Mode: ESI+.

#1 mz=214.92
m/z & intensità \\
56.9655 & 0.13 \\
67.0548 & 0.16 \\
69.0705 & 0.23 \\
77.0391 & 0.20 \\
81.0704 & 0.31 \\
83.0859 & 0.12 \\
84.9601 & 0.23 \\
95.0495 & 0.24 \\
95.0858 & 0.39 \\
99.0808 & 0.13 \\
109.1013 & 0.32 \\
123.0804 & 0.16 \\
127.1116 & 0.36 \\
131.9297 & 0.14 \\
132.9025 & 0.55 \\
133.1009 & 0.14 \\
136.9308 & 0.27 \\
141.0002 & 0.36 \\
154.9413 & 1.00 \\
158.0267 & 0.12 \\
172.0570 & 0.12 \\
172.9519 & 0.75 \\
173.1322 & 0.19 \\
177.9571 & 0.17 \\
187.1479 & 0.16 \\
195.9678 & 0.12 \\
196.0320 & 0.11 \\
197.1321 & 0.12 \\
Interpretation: No confident formula. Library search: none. Observed at 29.3 min.

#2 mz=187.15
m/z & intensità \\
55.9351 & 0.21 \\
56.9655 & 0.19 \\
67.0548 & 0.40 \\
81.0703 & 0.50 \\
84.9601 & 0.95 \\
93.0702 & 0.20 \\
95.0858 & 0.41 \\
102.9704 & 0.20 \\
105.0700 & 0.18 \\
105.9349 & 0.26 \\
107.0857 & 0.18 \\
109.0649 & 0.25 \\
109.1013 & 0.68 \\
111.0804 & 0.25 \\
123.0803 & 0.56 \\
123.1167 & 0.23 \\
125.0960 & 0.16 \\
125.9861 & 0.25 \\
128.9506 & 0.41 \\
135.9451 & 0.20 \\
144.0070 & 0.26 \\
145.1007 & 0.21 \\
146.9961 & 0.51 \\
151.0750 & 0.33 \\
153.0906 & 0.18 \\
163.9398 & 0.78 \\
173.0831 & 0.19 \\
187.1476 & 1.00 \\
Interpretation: Small ions: 109.1013 C8H13+, 107.0857 C8H11+, 105.0700 C8H9+, 95.0858 C7H11+, 93.0702 C7H9+. No confident formula. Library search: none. Observed at 29.3 min.

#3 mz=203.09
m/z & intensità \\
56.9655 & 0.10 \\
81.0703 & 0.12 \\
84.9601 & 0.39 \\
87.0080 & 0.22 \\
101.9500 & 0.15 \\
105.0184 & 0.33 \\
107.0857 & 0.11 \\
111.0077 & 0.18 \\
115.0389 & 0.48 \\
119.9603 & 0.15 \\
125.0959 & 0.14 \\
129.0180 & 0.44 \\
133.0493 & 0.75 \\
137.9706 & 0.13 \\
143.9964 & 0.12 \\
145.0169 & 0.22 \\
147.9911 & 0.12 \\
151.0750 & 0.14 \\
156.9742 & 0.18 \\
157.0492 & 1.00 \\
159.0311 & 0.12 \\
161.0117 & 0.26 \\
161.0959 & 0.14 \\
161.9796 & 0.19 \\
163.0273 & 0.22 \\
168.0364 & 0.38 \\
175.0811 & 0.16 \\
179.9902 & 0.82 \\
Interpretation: Small ions: 157.0492 C7H9O4+, 133.0493 C5H9O4+, 129.0180 C5H5O4+, 125.0959 C8H13O+, 115.0389 C5H7O3+, 105.0184 C3H5O4+. No confident formula. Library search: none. Observed at 29.3 min.

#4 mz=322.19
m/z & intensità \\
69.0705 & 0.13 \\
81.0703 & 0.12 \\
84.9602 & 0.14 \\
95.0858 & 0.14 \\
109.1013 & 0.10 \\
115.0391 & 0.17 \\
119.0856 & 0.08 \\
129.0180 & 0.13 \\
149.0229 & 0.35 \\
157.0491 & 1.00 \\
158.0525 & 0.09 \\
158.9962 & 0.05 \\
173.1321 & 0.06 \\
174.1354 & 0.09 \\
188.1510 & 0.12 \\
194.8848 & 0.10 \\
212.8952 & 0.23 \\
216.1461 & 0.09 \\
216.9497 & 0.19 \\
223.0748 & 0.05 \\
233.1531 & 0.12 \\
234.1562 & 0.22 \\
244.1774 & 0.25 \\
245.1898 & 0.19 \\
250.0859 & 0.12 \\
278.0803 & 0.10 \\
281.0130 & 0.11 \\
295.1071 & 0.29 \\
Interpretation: Small ions: 173.1321 C13H17+, 119.0856 C9H11+, 115.0391 C5H7O3+, 109.1013 C8H13+, 95.0858 C7H11+. No confident formula. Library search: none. Observed at 29.3 min.

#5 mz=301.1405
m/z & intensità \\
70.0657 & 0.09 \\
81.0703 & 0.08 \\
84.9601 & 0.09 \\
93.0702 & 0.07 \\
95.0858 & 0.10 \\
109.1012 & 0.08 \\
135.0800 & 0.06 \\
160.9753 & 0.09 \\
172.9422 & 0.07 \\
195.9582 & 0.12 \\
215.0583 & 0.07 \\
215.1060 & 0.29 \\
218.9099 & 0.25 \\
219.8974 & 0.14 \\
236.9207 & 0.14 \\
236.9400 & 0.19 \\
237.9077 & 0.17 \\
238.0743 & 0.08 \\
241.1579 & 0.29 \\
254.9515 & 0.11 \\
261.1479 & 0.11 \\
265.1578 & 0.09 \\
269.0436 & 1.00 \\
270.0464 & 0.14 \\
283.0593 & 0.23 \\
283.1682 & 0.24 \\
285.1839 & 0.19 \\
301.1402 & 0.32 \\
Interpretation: Small ions: 135.0800 C9H11O+, 109.1012 C8H13+, 95.0858 C7H11+, 93.0702 C7H9+. No confident formula. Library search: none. Observed at 29.3 min.

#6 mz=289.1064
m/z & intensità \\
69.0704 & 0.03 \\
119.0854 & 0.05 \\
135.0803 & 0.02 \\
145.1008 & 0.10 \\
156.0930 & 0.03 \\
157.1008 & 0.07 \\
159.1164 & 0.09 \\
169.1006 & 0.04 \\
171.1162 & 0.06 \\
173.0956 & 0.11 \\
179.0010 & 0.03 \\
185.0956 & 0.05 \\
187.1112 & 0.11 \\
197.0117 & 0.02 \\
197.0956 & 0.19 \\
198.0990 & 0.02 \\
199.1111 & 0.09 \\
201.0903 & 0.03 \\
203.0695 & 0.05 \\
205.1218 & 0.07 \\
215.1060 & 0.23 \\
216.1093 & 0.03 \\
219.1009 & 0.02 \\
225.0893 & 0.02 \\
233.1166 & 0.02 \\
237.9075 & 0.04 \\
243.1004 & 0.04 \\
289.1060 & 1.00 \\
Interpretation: Small ions: 171.1162 C13H15+, 169.1006 C13H13+, 159.1164 C12H15+, 157.1008 C12H13+, 145.1008 C11H13+, 135.0803 C9H11O+, 119.0854 C9H11+. No confident formula. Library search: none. Observed at 29.3 min.

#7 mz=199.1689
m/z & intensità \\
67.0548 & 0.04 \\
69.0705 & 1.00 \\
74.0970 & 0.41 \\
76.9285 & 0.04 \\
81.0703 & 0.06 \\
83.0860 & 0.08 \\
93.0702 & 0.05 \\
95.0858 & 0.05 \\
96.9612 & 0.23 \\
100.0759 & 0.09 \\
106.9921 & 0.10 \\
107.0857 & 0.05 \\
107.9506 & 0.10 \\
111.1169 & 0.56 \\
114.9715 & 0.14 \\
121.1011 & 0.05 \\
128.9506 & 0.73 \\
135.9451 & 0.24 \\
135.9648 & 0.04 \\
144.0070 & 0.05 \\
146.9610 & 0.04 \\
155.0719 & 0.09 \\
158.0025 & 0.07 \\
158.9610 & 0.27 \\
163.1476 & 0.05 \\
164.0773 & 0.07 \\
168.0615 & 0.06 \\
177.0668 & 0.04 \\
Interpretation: Small ions: 111.1169 C8H15+. No confident formula. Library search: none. Observed at 29.3 min.

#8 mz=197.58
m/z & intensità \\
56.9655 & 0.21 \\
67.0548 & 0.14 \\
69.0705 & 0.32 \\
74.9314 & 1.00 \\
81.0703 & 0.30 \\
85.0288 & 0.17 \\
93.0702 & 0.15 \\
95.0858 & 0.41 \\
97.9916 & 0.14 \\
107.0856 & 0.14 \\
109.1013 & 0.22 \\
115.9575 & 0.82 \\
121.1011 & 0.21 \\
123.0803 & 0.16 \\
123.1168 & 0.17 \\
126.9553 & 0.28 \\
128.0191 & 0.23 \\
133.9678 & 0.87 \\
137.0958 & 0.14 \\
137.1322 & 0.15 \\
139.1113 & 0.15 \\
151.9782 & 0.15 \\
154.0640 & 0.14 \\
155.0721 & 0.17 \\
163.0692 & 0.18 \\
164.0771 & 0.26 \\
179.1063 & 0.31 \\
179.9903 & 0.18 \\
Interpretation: No confident formula. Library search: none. Observed at 29.3 min.

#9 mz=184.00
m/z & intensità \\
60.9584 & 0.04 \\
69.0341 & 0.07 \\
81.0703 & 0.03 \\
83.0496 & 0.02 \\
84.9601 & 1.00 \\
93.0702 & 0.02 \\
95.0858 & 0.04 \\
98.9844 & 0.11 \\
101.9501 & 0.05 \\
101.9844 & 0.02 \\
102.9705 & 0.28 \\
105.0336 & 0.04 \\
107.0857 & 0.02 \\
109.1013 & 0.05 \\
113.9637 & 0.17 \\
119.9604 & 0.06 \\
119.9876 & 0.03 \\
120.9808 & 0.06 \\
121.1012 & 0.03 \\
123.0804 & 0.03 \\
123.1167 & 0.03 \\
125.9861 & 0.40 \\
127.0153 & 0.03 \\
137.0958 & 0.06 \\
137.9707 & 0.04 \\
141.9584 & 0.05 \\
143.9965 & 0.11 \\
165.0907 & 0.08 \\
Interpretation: No confident formula. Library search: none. Observed at 29.4 min.

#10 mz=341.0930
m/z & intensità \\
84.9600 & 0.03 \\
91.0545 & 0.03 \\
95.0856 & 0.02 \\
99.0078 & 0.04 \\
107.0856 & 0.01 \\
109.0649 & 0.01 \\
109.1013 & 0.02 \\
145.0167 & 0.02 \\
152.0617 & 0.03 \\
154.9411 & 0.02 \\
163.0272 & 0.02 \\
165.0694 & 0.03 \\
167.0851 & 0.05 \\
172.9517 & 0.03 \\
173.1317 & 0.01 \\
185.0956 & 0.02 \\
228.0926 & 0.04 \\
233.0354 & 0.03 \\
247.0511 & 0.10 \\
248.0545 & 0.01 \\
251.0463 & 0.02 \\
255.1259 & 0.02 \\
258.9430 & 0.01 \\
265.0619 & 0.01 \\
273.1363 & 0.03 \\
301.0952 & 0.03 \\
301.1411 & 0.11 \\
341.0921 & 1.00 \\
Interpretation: Small ions: 109.1013 C8H13+, 109.0649 C7H9O+, 107.0856 C8H11+, 99.0078 C4H3O3+, 95.0856 C7H11+, 91.0545 C7H7+. No confident formula. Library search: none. Observed at 29.4 min.

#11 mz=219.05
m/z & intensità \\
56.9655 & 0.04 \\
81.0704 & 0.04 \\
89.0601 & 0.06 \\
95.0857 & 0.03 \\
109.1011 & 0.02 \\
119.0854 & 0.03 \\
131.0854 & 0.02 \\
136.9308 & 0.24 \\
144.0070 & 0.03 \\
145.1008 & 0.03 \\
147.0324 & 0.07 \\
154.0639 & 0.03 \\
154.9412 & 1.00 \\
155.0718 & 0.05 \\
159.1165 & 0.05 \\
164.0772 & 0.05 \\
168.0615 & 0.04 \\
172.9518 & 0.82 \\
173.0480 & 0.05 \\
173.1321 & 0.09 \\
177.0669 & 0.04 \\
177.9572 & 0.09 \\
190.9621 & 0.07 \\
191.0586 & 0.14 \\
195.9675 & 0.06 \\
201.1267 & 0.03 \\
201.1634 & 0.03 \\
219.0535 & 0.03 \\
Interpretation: Small ions: 89.0601 C4H9O2+. No confident formula. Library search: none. Observed at 29.4 min.

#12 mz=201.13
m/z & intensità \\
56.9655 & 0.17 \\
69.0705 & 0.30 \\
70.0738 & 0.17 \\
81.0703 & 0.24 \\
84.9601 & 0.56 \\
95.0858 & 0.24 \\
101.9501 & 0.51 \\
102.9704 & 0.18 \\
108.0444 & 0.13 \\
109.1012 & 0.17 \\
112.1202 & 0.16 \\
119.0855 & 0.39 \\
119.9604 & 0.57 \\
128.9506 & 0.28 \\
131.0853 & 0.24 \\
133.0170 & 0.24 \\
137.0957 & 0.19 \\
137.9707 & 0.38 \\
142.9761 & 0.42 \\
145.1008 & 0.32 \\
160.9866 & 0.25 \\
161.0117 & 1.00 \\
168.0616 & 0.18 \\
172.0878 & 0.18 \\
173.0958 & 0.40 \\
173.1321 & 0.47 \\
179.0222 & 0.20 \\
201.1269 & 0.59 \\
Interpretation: Small ions: 109.1012 C8H13+, 95.0858 C7H11+. No confident formula. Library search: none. Observed at 29.4 min.

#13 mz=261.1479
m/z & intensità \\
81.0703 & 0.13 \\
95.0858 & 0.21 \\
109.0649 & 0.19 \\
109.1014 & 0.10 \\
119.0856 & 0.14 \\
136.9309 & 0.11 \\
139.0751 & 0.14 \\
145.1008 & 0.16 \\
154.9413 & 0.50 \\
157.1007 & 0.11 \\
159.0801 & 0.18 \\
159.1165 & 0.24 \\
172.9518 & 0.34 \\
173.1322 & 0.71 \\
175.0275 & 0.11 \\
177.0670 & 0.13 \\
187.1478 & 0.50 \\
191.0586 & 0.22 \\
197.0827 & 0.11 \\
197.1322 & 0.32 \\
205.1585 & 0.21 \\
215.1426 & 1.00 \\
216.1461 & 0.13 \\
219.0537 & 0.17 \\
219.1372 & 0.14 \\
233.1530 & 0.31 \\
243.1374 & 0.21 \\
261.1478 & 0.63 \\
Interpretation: Small ions: 173.1322 C13H17+, 159.1165 C12H15+, 157.1007 C12H13+, 145.1008 C11H13+, 139.0751 C8H11O2+, 119.0856 C9H11+, 109.1014 C8H13+, 109.0649 C7H9O+, 95.0858 C7H11+. No confident formula. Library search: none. Observed at 29.4 min.

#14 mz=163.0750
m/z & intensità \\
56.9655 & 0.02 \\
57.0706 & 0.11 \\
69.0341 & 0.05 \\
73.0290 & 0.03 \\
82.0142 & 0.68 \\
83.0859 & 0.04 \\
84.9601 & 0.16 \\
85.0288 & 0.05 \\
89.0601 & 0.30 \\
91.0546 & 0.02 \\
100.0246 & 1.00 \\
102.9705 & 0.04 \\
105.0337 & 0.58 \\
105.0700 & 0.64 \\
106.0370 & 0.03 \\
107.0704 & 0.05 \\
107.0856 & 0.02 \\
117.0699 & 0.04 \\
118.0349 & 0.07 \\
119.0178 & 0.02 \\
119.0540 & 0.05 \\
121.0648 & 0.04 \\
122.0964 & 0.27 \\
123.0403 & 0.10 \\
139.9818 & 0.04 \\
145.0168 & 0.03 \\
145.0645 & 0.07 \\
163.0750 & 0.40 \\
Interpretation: Small ions: 105.0700 C8H9+. No confident formula. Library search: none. Observed at 29.4 min.

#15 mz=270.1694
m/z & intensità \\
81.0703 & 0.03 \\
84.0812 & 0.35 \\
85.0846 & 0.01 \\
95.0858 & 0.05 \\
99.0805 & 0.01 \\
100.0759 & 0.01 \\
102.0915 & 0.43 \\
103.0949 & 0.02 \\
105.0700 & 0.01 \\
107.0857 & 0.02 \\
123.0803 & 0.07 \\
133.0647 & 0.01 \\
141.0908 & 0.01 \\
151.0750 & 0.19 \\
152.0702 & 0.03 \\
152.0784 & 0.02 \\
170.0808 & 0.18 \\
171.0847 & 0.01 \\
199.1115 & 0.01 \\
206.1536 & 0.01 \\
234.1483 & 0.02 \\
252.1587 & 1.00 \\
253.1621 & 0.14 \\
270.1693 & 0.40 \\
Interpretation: Small ions: 170.0808 C8H12NO3+, 123.0803 C8H11O+, 102.0915 C5H12NO+. No confident formula. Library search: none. Observed at 29.5 min.

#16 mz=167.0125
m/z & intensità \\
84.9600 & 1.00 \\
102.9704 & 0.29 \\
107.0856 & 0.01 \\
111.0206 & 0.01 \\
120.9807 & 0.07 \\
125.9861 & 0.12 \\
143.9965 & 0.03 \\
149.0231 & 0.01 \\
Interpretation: Likely calcium adduct ion: CaC5H7N2O2+. Estimated probability 0.89. Observed at 29.5 min.

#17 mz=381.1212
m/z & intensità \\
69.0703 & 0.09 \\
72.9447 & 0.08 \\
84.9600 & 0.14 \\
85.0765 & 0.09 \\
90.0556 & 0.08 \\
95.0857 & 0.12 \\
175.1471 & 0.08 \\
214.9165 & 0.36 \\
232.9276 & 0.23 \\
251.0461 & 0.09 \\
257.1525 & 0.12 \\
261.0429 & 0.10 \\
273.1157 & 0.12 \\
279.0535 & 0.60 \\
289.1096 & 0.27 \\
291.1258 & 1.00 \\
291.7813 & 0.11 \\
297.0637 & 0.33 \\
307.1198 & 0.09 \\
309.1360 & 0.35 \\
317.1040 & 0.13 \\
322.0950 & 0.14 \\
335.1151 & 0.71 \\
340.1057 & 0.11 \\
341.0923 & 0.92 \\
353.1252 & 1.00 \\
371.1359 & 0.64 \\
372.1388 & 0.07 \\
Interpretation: Small ions: 95.0857 C7H11+. No confident formula. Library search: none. Observed at 29.5 min.

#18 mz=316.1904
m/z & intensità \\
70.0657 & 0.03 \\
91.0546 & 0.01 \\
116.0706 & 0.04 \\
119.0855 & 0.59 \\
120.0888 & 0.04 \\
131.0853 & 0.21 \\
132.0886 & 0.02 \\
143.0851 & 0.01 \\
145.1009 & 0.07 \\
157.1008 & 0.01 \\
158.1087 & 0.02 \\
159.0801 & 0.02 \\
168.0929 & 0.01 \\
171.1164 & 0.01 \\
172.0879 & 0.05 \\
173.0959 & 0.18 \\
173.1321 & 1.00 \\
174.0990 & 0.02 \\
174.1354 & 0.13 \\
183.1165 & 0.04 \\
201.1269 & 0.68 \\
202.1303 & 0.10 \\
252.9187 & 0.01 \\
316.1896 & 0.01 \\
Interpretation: Small ions: 173.1321 C13H17+, 145.1009 C11H13+, 131.0853 C10H11+, 119.0855 C9H11+. No confident formula. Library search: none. Observed at 29.5 min.

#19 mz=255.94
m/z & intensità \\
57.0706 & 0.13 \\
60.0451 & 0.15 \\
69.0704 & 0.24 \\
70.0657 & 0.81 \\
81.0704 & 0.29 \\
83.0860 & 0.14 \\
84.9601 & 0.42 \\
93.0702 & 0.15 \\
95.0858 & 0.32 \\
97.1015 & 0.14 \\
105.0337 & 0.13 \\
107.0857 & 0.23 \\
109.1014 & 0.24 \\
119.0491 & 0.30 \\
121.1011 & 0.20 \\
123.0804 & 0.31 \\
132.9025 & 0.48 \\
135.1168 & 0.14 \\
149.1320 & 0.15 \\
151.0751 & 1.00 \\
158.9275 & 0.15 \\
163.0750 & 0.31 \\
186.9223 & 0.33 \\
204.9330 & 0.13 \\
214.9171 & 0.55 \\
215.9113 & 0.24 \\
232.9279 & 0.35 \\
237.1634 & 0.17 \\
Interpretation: No confident formula. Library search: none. Observed at 29.5 min.

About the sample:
Source: Aspergillus wentii
Instrument: Q Exactive
Study: FAC-MS A terreus
Keywords: FAC-MS
MassIVE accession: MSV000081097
